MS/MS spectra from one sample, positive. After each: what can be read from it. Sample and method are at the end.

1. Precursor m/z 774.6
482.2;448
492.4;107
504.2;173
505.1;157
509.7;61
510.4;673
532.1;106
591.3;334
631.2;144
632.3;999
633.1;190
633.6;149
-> Best ion formula, uncertain: C44H89NO7P+. Elutes at 2009 s.

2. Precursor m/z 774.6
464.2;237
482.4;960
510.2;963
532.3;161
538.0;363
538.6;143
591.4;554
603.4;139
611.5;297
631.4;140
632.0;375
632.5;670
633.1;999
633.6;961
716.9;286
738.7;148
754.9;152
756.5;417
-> Best ion formula, uncertain: C44H89NO7P+. Elutes at 2083 s.

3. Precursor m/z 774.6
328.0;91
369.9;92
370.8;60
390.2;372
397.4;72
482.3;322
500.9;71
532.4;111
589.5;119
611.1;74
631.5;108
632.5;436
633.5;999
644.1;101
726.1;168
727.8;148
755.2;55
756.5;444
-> Best ion formula, uncertain: C44H89NO7P+. Elutes at 2096 s.

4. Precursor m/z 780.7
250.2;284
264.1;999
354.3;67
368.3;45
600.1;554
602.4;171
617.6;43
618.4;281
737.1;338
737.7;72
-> Best ion formula, uncertain: C47H90NO7+. This scan alone may not settle the call. Elutes at 2326 s.

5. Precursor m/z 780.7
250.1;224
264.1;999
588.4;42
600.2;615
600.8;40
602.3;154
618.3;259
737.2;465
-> Best ion formula, uncertain: C47H90NO7+. This scan alone may not settle the call. Elutes at 2328 s.

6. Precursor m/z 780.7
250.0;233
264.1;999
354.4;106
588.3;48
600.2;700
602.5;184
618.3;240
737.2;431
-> Best ion formula, uncertain: C47H90NO7+. This scan alone may not settle the call. Elutes at 2330 s.

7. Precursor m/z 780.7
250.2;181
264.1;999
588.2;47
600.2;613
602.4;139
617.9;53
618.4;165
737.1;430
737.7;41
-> Best ion formula, uncertain: C47H90NO7+. This scan alone may not settle the call. Elutes at 2332 s.

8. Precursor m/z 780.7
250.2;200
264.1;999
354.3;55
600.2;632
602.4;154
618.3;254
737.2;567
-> Best ion formula, uncertain: C47H90NO7+. This scan alone may not settle the call. Elutes at 2334 s.

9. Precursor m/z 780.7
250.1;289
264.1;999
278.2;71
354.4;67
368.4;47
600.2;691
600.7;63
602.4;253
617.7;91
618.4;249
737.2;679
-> Best ion formula, uncertain: C47H90NO7+. This scan alone may not settle the call. Elutes at 2336 s.

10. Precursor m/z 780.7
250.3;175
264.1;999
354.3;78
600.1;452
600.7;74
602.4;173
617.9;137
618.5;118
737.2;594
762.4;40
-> Probably HexCer 41:1;O2, C47H91NO8, as [M+H-H2O]+. Elutes at 2338 s.

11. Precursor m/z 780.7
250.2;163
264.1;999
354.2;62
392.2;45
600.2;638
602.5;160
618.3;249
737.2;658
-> Best ion formula, uncertain: C47H90NO7+. This scan alone may not settle the call. Elutes at 2340 s.

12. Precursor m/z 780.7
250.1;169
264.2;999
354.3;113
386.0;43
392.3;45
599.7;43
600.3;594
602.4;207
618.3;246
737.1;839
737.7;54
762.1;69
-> Best ion formula, uncertain: C47H90NO7+. This scan alone may not settle the call. Elutes at 2342 s.

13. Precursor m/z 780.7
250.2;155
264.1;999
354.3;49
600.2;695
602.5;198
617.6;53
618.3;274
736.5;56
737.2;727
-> Best ion formula, uncertain: C47H90NO7+. This scan alone may not settle the call. Elutes at 2344 s.

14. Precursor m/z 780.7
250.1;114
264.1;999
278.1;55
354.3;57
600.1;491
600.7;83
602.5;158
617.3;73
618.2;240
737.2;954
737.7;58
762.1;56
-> Best ion formula, uncertain: C47H90NO7+. This scan alone may not settle the call. Elutes at 2345 s.

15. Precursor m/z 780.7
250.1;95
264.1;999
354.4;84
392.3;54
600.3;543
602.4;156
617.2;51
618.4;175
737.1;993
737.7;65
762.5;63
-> Best ion formula, uncertain: C47H90NO7+. This scan alone may not settle the call. Elutes at 2347 s.

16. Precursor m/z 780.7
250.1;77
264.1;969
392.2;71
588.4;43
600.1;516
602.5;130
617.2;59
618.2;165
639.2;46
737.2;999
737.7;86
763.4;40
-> Best ion formula, uncertain: C47H90NO7+. This scan alone may not settle the call. Elutes at 2349 s.

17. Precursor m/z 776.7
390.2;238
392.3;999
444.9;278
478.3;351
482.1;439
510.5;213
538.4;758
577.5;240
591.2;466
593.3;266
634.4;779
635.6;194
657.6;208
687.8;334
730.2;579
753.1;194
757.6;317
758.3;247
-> Best ion formula, uncertain: C44H91NO7P+. Elutes at 2411 s.

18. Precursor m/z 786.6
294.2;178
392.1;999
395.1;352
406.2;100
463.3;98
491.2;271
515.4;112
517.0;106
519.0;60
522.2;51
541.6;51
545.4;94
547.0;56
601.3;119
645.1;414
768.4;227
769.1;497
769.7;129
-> Best ion formula, uncertain: C44H85NO8P+. Elutes at 2647 s.

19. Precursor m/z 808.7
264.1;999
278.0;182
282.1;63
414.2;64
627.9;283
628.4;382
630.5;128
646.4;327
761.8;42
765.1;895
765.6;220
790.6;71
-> Best ion formula, uncertain: C49H94NO7+. This scan alone may not settle the call. Elutes at 2704 s.

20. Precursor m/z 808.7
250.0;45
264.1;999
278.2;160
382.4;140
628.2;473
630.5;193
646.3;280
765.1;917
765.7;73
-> Best ion formula, uncertain: C49H94NO7+. This scan alone may not settle the call. Elutes at 2706 s.

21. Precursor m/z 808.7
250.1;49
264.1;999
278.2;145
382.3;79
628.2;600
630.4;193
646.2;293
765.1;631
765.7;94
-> Best ion formula, uncertain: C49H94NO7+. This scan alone may not settle the call. Elutes at 2708 s.

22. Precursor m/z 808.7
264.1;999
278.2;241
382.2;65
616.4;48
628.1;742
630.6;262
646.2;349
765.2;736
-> Best ion formula, uncertain: C49H94NO7+. This scan alone may not settle the call. Elutes at 2710 s.

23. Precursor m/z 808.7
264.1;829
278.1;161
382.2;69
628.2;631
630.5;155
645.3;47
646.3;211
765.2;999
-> Best ion formula, uncertain: C49H94NO7+. This scan alone may not settle the call. Elutes at 2713 s.

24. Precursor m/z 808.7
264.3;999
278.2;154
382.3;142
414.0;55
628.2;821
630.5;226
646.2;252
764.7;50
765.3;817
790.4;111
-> Probably HexCer 43:1;O2, C49H95NO8, as [M+H-H2O]+. Elutes at 2715 s.

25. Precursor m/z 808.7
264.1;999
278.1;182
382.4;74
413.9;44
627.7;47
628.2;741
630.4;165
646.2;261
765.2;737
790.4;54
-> Best ion formula, uncertain: C49H94NO7+. This scan alone may not settle the call. Elutes at 2717 s.

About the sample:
Organism: Homo sapiens
Preparation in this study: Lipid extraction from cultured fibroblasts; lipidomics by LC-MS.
Material: fibroblast cells
Treatment: human cytomegalovirus infection
Project: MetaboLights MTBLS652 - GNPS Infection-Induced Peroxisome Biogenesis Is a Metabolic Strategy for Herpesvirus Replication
